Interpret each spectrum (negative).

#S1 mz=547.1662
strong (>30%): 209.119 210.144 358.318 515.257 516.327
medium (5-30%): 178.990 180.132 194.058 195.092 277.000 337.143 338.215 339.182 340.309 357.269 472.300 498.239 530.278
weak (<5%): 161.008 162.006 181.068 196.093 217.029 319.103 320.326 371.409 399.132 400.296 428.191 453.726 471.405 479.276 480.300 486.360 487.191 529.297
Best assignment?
Composition C23H31O15-; not identified further. A better scan would help confirm this. Much of the strong signal is not assigned to this ion. Retention 38.0 min. Energy setting: 35.

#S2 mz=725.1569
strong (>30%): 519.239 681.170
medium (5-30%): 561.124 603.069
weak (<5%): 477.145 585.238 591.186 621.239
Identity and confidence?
Tentative composition C31H33O20-. A better scan would help confirm this. Much of the strong signal is not assigned to this ion. Retention 38.0 min. Energy setting: 35.

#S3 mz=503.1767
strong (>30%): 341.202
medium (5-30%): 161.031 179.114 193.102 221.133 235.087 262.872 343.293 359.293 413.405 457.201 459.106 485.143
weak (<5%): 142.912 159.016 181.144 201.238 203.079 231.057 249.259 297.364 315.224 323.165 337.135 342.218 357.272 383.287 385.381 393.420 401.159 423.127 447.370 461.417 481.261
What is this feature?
Tentative composition C22H31O13-. A better scan would help confirm this. Much of the strong signal is not assigned to this ion. Retention 38.0 min. Energy setting: 35.

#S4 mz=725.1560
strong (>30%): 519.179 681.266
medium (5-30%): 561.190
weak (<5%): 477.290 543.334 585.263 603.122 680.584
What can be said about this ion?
Composition C31H33O20-; not identified further. A better scan would help confirm this. Much of the strong signal is not assigned to this ion. Retention 38.0 min. Energy setting: 35.

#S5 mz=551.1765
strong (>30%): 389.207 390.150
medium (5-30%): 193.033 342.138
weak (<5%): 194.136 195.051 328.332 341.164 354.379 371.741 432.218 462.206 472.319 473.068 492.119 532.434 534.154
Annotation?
Composition C26H31O13-; not identified further. A better scan would help confirm this. Retention 38.0 min. Energy setting: 35.

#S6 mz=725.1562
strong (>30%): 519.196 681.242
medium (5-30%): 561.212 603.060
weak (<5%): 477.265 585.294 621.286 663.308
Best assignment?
Composition C31H33O20-; not identified further. A better scan would help confirm this. Much of the strong signal is not assigned to this ion. Retention 38.1 min. Energy setting: 35.

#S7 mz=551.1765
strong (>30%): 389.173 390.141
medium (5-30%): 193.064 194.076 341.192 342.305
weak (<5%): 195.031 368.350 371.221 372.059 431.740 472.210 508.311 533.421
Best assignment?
Composition C26H31O13-; not identified further. A better scan would help confirm this. Retention 38.1 min. Energy setting: 35.

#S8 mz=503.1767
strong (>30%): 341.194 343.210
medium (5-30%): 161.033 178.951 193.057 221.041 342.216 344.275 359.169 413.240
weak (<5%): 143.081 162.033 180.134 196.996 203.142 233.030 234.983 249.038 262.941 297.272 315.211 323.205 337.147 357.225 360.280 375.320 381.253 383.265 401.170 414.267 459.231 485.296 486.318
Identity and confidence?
Tentative composition C22H31O13-. A better scan would help confirm this. Retention 38.1 min. Energy setting: 35.

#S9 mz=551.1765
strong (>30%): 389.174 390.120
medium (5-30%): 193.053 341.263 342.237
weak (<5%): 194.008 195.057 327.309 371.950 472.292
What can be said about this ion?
Composition C26H31O13-; not identified further. A better scan would help confirm this. Retention 38.1 min. Energy setting: 35.

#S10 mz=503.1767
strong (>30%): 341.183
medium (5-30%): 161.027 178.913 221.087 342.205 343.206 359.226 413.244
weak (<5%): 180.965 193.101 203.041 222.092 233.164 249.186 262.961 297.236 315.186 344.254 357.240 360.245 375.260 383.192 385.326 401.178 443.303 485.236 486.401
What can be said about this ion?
Tentative composition C22H31O13-. A better scan would help confirm this. Retention 38.1 min. Energy setting: 35.

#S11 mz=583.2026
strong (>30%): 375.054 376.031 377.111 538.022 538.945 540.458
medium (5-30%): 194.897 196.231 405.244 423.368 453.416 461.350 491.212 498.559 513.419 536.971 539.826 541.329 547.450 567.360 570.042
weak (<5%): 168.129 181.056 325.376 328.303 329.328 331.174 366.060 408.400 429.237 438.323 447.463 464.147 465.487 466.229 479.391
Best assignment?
Tentative composition C27H35O14-. Much of the strong signal is not assigned to this ion. Retention 38.1 min. Energy setting: 35.

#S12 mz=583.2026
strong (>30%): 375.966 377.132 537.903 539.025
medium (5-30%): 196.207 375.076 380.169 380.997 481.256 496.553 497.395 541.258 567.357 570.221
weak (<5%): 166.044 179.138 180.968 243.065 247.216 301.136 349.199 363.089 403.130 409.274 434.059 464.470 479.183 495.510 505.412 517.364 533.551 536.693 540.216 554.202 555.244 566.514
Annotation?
Tentative composition C27H35O14-. Much of the strong signal is not assigned to this ion. Retention 38.2 min. Energy setting: 35.

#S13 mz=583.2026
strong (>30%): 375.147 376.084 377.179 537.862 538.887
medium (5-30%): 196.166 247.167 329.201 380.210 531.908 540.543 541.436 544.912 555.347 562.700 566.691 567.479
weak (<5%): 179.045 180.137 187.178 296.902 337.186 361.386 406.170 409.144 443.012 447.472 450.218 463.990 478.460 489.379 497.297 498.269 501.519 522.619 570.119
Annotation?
Tentative composition C27H35O14-. A better scan would help confirm this. Retention 38.2 min. Energy setting: 35.

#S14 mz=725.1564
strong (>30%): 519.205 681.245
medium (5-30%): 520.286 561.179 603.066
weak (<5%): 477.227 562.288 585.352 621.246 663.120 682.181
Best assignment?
Tentative composition C31H33O20-. A better scan would help confirm this. Retention 38.2 min. Energy setting: 35.

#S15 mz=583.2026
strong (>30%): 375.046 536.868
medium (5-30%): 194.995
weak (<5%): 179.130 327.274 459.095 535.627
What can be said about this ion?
Tentative composition C27H35O14-. A better scan would help confirm this. Much of the strong signal is not assigned to this ion. Retention 38.2 min. Energy setting: 35.

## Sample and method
Listed for the study as a whole: Petroselinum crispum, blank sample
Acquired on: LTQ-FT (Thermo Fisher Scientific)
Run details: cultivar: Paramount; tissue: root; treatment: cultivation shelf grown; organism: Petroselinum crispum
Dataset: LC-MS analysis of parsley
